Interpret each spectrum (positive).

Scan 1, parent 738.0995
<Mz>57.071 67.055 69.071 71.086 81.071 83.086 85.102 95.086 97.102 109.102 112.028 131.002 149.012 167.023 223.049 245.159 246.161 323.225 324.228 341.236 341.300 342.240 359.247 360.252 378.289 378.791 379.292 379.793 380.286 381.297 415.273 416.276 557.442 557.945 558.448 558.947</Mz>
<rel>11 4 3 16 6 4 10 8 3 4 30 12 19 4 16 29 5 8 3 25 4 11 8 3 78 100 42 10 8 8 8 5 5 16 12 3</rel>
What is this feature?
By mass alone: 95.086 C7H11+, 85.102 C6H13+, 81.071 C6H9+, 71.086 C5H11+, 57.071 C4H9+. Formula: undetermined. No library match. RT 400 s.

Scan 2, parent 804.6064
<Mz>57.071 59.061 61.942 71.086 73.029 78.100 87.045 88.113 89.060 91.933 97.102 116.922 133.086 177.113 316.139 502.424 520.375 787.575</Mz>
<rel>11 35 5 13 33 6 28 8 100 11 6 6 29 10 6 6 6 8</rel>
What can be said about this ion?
By mass alone: 97.102 C7H13+, 89.060 C4H9O2+, 88.113 C5H14N+, 87.045 C4H7O2+, 73.029 C3H5O2+, 71.086 C5H11+, 59.061 C2H7N2+, 57.071 C4H9+. Often a marker: 89.060 (polyethylene glycol unit); isomers are possible. Formula: undetermined. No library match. RT 272 s.

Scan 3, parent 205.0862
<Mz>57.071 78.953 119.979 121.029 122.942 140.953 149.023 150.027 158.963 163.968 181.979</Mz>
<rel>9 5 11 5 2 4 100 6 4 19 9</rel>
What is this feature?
[M+H-H2O]+ of C12H14O4; a weak lead is Monobutyl phthalate, CCCCOC(=O)c1ccccc1C(=O)O or something close to it. Likely class: Benzene and substituted derivatives. RT 343 s.
Annotated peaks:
- 57.071 C4H9+
- 121.029 C7H5O2+ loss of C5H8O
- 149.023 C8H5O3+ loss of C4H8
Ranked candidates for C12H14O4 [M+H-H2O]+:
- Monobutyl phthalate, CCCCOC(=O)c1ccccc1C(=O)O 21%
- not listed 79%

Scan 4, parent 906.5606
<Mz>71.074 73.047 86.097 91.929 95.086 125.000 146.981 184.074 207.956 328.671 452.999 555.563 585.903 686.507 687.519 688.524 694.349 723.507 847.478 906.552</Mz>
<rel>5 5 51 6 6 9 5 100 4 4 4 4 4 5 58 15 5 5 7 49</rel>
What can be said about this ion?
By mass alone: 95.086 C7H11+, 86.097 C5H12N+. Formula: undetermined. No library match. RT 337 s.

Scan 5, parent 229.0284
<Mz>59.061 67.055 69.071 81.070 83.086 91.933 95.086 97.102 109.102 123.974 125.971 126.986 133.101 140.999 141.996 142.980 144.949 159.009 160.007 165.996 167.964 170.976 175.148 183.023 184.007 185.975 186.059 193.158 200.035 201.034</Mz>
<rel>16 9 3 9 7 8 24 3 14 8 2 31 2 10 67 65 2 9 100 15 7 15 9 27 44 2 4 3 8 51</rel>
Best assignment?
Likely metal adduct ion. RT 350 s.

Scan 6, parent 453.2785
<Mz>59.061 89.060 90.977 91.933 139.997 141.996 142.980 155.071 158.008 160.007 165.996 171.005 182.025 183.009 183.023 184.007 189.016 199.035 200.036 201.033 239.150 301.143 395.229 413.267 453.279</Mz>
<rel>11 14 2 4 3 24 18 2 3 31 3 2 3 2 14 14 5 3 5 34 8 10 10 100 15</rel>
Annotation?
By mass alone: 89.060 C4H9O2+, 59.061 C2H7N2+. Formula: undetermined. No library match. RT 446 s.

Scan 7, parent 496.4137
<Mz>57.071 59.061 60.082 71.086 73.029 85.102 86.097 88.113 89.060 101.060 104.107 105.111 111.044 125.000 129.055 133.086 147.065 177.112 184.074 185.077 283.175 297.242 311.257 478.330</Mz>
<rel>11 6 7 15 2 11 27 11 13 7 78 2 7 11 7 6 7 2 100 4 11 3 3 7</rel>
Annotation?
By mass alone: 104.107 C5H14NO+, 89.060 C4H9O2+, 88.113 C5H14N+, 86.097 C5H12N+, 85.102 C6H13+, 71.086 C5H11+, 60.082 C3H10N+, 59.061 C2H7N2+, 57.071 C4H9+. Often a marker: 104.107 (choline); isomers are possible. Formula: undetermined. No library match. RT 283 s.

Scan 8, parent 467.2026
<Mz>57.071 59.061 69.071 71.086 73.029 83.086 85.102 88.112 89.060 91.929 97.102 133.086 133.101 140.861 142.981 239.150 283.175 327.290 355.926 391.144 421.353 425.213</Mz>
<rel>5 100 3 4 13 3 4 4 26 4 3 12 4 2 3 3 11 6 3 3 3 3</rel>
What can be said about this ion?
By mass alone: 89.060 C4H9O2+, 73.029 C3H5O2+, 59.061 C2H7N2+. Often a marker: 89.060 (polyethylene glycol unit); isomers are possible. Ranked ion formulas (unconfirmed): C22H31N2O9+ 0.13. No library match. RT 272 s.

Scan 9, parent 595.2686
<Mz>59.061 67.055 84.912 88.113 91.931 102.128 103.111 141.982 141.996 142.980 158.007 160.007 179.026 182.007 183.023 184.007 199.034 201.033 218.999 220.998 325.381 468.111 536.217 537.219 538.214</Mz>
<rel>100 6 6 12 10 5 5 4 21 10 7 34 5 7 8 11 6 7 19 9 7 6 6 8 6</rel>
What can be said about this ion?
By mass alone: 102.128 C6H16N+, 88.113 C5H14N+, 67.055 C5H7+, 59.061 C2H7N2+. Formula: undetermined. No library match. RT 361 s.

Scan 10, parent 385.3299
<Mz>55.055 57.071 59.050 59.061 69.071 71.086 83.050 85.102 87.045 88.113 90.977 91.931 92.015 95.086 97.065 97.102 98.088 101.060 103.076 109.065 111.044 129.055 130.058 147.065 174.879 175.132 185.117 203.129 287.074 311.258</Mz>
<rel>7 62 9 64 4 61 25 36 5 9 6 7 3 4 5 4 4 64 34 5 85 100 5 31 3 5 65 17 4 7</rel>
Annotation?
Likely formula C23H44O4 ([M+H]+, ion C23H45O4+). RT 480 s.
Annotated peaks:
- 55.055 C4H7+
- 57.071 C4H9+
- 59.050 C3H7O+
- 71.086 C5H11+
- 83.050 C5H7O+
- 85.102 C6H13+
- 87.045 C4H7O2+
- 95.086 C7H11+
- 97.065 C6H9O+
- 101.060 C5H9O2+
- 103.076 C5H11O2+
- 109.065 C7H9O+
- 111.044 C6H7O2+
- 129.055 C6H9O3+
- 147.065 C6H11O4+
- 185.117 C10H17O3+
- 203.129 C10H19O4+
- 311.258 C19H35O3+ loss of C4H10O
Ranked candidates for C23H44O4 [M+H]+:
- CCCCCCCCCCCCCOC(=O)CCCCC(=O)OCC(C)C (in silico) 8%
- CCCCCCCCCCCCCOC(=O)CCCCC(=O)OCCCC (in silico) 3%
- not listed 89%

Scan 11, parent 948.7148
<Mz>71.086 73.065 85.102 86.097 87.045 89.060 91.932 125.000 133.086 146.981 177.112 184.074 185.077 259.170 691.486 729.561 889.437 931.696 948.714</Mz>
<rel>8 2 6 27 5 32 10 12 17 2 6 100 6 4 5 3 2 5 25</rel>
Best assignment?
By mass alone: 89.060 C4H9O2+, 86.097 C5H12N+, 85.102 C6H13+, 71.086 C5H11+. Often a marker: 89.060 (polyethylene glycol unit); isomers are possible. Formula: undetermined. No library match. RT 405 s.

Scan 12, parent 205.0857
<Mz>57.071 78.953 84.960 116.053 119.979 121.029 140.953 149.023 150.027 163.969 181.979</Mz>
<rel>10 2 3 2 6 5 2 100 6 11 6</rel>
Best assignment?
[M+H-H2O]+ of C12H14O4; a weak lead is Monobutyl phthalate, CCCCOC(=O)c1ccccc1C(=O)O or something close to it. RT 545 s.
Annotated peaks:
- 57.071 C4H9+
- 121.029 C7H5O2+ loss of C5H8O
- 149.023 C8H5O3+ loss of C4H8
Ranked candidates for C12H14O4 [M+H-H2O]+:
- Monobutyl phthalate, CCCCOC(=O)c1ccccc1C(=O)O 21%
- not listed 79%

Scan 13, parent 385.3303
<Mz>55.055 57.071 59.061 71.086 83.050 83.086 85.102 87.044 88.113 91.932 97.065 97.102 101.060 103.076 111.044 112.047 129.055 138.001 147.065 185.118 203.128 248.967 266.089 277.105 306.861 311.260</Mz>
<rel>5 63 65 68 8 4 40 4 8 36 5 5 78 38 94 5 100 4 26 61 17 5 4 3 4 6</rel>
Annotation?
Likely formula C23H44O4 ([M+H]+, ion C23H45O4+). RT 428 s.
Annotated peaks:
- 55.055 C4H7+
- 57.071 C4H9+
- 71.086 C5H11+
- 83.050 C5H7O+
- 85.102 C6H13+
- 87.044 C4H7O2+
- 97.065 C6H9O+
- 97.102 C7H13+
- 101.060 C5H9O2+
- 103.076 C5H11O2+
- 111.044 C6H7O2+
- 129.055 C6H9O3+
- 147.065 C6H11O4+
- 185.118 C10H17O3+
- 203.128 C10H19O4+
- 311.260 C19H35O3+ loss of C4H10O
Ranked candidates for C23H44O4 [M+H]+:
- CCCCCCCCCCCCCOC(=O)CCCCC(=O)OCC(C)C (in silico) 8%
- CCCCCCCCCCCCCOC(=O)CCCCC(=O)OCCCC (in silico) 3%
- not listed 89%

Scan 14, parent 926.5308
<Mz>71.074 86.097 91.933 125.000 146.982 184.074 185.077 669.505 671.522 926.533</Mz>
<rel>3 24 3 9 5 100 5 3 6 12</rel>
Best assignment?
Best ion formula, uncertain: C50H82KNO10P+. RT 510 s.
Annotated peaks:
- 86.097 C5H12N+
- 926.533 C50H82KNO10P+ (precursor)

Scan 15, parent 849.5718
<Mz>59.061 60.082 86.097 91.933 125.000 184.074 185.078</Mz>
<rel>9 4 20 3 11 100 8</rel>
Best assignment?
By mass alone: 86.097 C5H12N+, 59.061 C2H7N2+. Formula: undetermined. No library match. RT 565 s.

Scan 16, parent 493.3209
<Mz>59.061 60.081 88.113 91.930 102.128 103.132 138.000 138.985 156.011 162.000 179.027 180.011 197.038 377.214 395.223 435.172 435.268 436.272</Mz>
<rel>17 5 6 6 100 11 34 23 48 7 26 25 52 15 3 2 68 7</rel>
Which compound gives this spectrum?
By mass alone: 102.128 C6H16N+, 88.113 C5H14N+, 59.061 C2H7N2+. Formula: undetermined. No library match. RT 390 s.

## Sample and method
Organism or sample type: Homo sapiens
Acquired on: Q-Exactive
Preparation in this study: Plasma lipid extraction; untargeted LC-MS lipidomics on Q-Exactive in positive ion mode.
Method: positive mode LC-MS, Q-Exactive
Material: plasma
Clinical group: early-stage lung cancer
Title: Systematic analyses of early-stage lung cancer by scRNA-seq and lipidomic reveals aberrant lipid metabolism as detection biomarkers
